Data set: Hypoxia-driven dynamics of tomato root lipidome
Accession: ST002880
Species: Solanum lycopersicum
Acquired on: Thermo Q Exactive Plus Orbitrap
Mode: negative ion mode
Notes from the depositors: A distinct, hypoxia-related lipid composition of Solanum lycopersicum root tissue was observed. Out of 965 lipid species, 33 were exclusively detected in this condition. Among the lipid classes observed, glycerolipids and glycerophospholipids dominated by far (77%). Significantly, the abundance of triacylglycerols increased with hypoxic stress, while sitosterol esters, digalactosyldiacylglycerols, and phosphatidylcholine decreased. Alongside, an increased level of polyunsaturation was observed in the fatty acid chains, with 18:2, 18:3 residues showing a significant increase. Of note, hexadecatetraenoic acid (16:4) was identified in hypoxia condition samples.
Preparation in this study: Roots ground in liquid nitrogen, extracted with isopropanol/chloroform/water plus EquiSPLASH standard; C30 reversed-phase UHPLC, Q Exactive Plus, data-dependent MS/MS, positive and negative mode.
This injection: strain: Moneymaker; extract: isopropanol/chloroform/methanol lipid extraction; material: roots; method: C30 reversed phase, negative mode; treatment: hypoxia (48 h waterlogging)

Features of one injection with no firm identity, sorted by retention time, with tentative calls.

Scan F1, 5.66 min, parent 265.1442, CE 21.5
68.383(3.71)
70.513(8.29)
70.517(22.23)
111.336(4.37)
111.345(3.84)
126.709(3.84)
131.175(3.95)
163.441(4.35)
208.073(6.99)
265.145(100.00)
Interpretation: The ion is C15H21O4-. A better scan would help confirm this.

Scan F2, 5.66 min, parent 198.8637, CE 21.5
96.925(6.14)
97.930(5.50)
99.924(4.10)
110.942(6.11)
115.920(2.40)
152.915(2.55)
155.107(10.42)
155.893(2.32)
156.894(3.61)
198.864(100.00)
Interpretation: Reads as inorganic or metal-containing ion. The spectrum may be mixed.

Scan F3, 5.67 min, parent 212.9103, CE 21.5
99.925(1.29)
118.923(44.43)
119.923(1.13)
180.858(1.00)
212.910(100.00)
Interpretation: Reads as inorganic or metal-containing ion.

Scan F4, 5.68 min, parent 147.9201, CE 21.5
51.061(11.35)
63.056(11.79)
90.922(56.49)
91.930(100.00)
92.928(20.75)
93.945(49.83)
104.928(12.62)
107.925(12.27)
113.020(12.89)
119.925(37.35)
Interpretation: Reads as inorganic or metal-containing ion.

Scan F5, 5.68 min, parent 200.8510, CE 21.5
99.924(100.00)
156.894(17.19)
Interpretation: Reads as inorganic or metal-containing ion. A better scan would help confirm this. The spectrum may be mixed.

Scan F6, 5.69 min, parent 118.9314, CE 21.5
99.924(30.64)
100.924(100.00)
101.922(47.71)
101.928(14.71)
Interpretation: Reads as inorganic or metal-containing ion. The spectrum may be mixed.

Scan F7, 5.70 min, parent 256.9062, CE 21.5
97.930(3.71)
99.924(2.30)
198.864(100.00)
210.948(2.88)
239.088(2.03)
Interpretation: Reads as inorganic or metal-containing ion. A better scan would help confirm this.

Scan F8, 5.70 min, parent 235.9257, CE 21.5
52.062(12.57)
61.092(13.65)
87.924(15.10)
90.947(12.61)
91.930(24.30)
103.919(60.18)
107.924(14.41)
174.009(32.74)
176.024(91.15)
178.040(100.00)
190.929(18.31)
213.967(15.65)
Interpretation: Reads as inorganic or metal-containing ion. A better scan would help confirm this.

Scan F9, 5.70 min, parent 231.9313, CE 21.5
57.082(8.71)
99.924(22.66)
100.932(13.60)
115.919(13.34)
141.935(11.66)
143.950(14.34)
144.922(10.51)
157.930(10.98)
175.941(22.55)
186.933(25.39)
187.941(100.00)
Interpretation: Reads as inorganic or metal-containing ion.

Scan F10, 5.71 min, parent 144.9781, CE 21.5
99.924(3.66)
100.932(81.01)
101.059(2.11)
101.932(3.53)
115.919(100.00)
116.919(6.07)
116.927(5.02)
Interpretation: Reads as inorganic or metal-containing ion. The spectrum may be mixed.

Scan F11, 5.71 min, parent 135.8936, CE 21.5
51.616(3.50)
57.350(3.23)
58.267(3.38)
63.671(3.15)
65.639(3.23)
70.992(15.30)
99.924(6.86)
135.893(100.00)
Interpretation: Reads as inorganic or metal-containing ion. A better scan would help confirm this.

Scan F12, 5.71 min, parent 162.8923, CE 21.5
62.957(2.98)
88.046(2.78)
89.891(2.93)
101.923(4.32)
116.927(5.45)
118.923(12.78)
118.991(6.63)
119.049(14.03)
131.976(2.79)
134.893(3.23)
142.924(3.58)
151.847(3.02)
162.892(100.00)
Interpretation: Reads as inorganic or metal-containing ion. A better scan would help confirm this.

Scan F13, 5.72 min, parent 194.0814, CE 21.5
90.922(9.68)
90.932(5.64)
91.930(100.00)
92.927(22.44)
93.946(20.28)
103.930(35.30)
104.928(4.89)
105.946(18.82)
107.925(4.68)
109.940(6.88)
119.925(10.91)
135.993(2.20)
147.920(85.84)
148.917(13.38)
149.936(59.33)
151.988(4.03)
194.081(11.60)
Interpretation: Reads as inorganic or metal-containing ion. The spectrum may be mixed.

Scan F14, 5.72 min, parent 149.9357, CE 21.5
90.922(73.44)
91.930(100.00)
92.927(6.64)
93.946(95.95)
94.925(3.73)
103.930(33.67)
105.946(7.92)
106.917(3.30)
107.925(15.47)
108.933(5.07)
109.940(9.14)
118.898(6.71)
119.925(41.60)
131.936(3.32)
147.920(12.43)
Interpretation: Reads as inorganic or metal-containing ion.

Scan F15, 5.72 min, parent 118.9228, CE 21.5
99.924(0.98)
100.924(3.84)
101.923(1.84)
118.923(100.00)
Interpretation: Reads as inorganic or metal-containing ion.

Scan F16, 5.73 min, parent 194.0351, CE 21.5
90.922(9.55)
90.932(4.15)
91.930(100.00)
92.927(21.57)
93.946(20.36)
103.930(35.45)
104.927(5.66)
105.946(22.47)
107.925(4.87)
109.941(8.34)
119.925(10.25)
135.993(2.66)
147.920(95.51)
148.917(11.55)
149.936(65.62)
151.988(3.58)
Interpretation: Reads as inorganic or metal-containing ion. The spectrum may be mixed.

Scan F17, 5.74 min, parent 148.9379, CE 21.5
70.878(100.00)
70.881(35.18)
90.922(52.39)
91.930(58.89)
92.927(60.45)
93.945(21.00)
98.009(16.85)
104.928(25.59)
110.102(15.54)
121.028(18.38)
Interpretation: Reads as inorganic or metal-containing ion. The spectrum may be mixed.

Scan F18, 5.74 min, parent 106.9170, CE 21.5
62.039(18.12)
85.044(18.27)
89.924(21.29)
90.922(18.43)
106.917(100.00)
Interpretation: Reads as inorganic or metal-containing ion.

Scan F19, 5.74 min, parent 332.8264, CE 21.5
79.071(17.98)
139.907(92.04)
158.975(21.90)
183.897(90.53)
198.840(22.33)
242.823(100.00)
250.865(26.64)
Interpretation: Reads as inorganic or metal-containing ion.
